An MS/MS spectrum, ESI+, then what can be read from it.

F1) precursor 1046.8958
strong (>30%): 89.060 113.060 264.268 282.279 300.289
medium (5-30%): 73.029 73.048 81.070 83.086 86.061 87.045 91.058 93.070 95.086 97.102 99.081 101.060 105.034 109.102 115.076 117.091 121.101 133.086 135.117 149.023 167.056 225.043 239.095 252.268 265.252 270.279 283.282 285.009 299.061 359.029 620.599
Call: Fragments with one fitting formula: 97.102 C7H13+, 89.060 C4H9O2+, 87.045 C4H7O2+, 86.061 C4H8NO+, 83.086 C6H11+, 81.070 C6H9+, 73.029 C3H5O2+. Often a marker: 89.060 (polyethylene glycol unit); isomers are possible. Observed at 62.1 min.

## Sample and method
Source: Theonella swinhoei
Instrument: Q Exactive
Strain: yellow chemotype
Project: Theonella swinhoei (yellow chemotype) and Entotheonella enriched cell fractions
